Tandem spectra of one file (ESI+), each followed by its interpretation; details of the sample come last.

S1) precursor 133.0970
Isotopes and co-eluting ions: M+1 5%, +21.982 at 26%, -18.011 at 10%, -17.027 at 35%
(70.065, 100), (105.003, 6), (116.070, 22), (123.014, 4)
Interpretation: Likely Ornithine, NCCCC(N)C(=O)O (C5H12N2O2, [M+H]+). Confidence 0.82. Elutes at 0.6 min. Energy setting: 40.
Structure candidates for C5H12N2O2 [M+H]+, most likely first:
Ornithine, NCCCC(N)C(=O)O, p=0.82
not listed, p=0.18
Fragment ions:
116.070: C5H10NO2+ (loss of NH3)
70.065: C4H8N+ (loss of CH5NO2)

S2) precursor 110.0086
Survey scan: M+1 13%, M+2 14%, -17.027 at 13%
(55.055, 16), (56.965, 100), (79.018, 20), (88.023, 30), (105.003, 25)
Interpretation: Probably not a sample metabolite as such: magnesium adduct ion, MgC3H4NO2+. This scan alone may not settle the call. Confidence 0.69. Elutes at 0.6 min. Energy setting: 40.

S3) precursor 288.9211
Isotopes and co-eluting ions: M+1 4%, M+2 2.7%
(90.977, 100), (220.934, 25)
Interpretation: Likely inorganic or metal-containing ion. This scan alone may not settle the call. Confidence 0.78. Elutes at 0.6 min. Energy setting: 40.

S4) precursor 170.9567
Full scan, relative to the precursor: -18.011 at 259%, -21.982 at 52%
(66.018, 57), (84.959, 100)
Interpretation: Likely inorganic or metal-containing ion. This scan alone may not settle the call. Confidence 0.78. Elutes at 0.7 min. Energy setting: 40.

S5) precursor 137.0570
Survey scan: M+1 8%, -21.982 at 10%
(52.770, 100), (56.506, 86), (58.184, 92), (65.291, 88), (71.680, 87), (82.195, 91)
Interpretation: Composition C6H10NaO2+; not identified further. Another ion of the same compound would help confirm this. Much of the strong signal is not assigned to this ion. Elutes at 0.7 min. Energy setting: 40.

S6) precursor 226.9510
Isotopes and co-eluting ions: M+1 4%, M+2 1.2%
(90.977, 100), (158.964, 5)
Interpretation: Probably not a sample metabolite as such: salt cluster ion, C3HO4F3Na3+. Confidence 0.97. Elutes at 0.7 min. Energy setting: 40.

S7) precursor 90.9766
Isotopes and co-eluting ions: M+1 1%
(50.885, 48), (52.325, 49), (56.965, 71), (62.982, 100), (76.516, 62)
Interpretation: Likely inorganic or metal-containing ion. This scan alone may not settle the call. Confidence 0.78. Elutes at 0.7 min. Energy setting: 40.

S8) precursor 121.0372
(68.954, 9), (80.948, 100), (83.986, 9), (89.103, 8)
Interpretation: Tentative composition C4H6N2NaO+. Another ion of the same compound would help confirm this. Much of the strong signal is not assigned to this ion. Elutes at 0.7 min. Energy setting: 40.

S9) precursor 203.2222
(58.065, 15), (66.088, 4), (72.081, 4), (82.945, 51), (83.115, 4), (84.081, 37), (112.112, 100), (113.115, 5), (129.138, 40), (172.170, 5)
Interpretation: Composition C10H27N4+; not identified further. This scan alone may not settle the call. The spectrum may be mixed. Elutes at 0.7 min. Energy setting: 40.

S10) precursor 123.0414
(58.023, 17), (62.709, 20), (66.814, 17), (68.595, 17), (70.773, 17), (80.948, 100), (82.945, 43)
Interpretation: Tentative composition C5H8NaO2+. Another ion of the same compound would help confirm this. Much of the strong signal is not assigned to this ion. The spectrum may be mixed. Elutes at 0.7 min. Energy setting: 40.

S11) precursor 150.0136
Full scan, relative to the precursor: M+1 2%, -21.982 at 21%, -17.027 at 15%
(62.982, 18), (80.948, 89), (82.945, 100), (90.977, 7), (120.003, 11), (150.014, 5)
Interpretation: Likely inorganic or metal-containing ion. Confidence 0.80. Elutes at 0.7 min. Energy setting: 40.

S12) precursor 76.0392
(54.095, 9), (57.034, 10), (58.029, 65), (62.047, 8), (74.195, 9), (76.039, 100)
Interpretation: Ion C2H6NO2+, likely [M+H]+ of C2H5NO2; structure open. Confidence 0.77. Elutes at 0.7 min. Energy setting: 40.
Structure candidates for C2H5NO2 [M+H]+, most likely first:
Glycine, NCC(=O)O, p=0.34
2-hydroxyacetamide, NC(=O)CO, p=0.14
Methyl carbamate, COC(N)=O, p=0.10
not listed, p=0.42
Fragment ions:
76.039: C2H6NO2+ precursor
58.029: C2H4NO+ (loss of H2O)

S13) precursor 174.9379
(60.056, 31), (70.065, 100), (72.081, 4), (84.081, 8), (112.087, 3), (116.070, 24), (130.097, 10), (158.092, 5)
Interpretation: Formula: undetermined. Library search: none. Elutes at 0.7 min. Energy setting: 40.

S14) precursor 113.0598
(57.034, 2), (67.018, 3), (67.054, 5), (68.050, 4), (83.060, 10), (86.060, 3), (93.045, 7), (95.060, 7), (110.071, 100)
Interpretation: Formula: undetermined. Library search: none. The spectrum may be mixed. Elutes at 0.7 min. Energy setting: 40.

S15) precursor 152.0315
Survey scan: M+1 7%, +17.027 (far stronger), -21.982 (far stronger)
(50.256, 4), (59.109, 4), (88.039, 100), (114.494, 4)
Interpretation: Composition C5H7NNaO3+; not identified further. Another ion of the same compound would help confirm this. Confidence 0.98. Elutes at 0.7 min. Energy setting: 40.
Fragment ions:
88.039: C3H6NO2+ (loss of C2HNaO)

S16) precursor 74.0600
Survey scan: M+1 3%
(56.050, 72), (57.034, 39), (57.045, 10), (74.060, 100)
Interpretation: Tentatively Aminoacetone, CC(=O)CN (C3H7NO, [M+H]+). Confidence 0.51. Elutes at 0.7 min. Energy setting: 40.
Structure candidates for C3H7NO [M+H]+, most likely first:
Aminoacetone, CC(=O)CN, p=0.51
not listed, p=0.49
Fragment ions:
74.060: C3H8NO+ precursor
57.034: C3H5O+ (loss of NH3)
56.050: C3H6N+ (loss of H2O)

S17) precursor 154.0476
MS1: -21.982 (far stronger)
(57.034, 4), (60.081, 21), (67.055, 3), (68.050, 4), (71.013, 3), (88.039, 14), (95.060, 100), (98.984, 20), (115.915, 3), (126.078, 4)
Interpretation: Formula: undetermined. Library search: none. Elutes at 0.7 min. Energy setting: 40.

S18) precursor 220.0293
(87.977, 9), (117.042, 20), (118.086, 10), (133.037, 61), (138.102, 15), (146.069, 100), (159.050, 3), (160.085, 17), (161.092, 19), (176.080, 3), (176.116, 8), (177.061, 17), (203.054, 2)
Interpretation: Formula: undetermined. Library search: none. The spectrum may be mixed. Elutes at 0.8 min. Energy setting: 40.

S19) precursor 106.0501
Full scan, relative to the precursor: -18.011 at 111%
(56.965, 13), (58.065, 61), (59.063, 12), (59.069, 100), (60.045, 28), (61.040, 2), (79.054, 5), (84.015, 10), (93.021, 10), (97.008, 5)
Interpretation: Composition C3H8NO3+; not identified further. Much of the strong signal is not assigned to this ion. Elutes at 0.8 min. Energy setting: 40.

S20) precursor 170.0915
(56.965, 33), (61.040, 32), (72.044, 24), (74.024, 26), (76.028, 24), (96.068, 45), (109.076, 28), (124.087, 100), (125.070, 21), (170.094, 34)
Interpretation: Ion C7H12N3O2+, likely [M+H]+ of C7H11N3O2; structure open. Class: Carboxylic acids and derivatives. This scan alone may not settle the call. Confidence 0.89. The spectrum may be mixed. Elutes at 0.8 min. Energy setting: 40.
Structure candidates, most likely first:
1-Methyl-L-histidine, Cn1cnc(CC(N)C(=O)O)c1 as [M+H]+, p=0.21
3-methylhistidine, C[n+]1c[nH]cc1CC(N)C(=O)O as [M+H]+, p=0.10
2-amino-3-(2-methylpyrazol-3-yl)propanoic acid, Cn1nccc1CC(N)C(=O)O as [M+H]+, p=0.10
not listed, p=0.59
Fragment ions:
170.094: C7H12N3O2+ precursor
125.070: C6H9N2O+ (loss of CH3NO)
124.087: C6H10N3+ (loss of CH2O2)
109.076: C6H9N2+ (loss of CH3NO2)
74.024: C2H4NO2+ (loss of C5H8N2)
72.044: C3H6NO+ (loss of C4H6N2O)

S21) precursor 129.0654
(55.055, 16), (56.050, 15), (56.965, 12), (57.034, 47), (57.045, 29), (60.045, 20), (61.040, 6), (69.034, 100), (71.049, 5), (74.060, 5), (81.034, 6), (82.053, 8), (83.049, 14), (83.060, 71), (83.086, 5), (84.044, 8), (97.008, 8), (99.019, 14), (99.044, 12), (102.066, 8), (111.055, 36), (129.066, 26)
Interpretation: Ion C5H9N2O2+, likely [M+H]+ of C5H8N2O2; structure open. Confidence 0.82. The spectrum may be mixed. Elutes at 0.8 min. Energy setting: 40.
Fragment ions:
129.066: C5H9N2O2+ precursor
111.055: C5H7N2O+ (loss of H2O)
99.019: C3H3N2O2+ (loss of C2H6)
84.044: C4H6NO+ (loss of CH3NO)
83.060: C4H7N2+ (loss of CH2O2)
74.060: C3H8NO+ (loss of C2HNO)
71.049: C4H7O+ (loss of CH2N2O)
69.034: C4H5O+ (loss of CH4N2O)
60.045: C2H6NO+ (loss of C3H3NO)
57.045: C2H5N2+ (loss of C3H4O2)
57.034: C3H5O+ (loss of C2H4N2O)
56.050: C3H6N+ (loss of C2H3NO2)
55.055: C4H7+ (loss of CH2N2O2)

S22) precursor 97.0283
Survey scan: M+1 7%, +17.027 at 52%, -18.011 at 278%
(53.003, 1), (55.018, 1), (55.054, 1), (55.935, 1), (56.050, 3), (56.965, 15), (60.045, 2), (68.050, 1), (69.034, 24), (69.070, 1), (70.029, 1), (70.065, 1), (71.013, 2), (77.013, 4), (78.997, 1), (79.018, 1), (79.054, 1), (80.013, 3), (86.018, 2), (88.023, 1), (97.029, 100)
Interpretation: Composition C5H5O2+; not identified further. Possibly formed in the source. Elutes at 0.8 min. Energy setting: 40.

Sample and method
Species: Canis lupus familiaris
MS platform: Thermo Q Exactive Orbitrap
Material: serum
Run details: chromatography: Reversed phase; ACE Excel 2 C18-PFP (100 x 2.1mm, 2um)
Study: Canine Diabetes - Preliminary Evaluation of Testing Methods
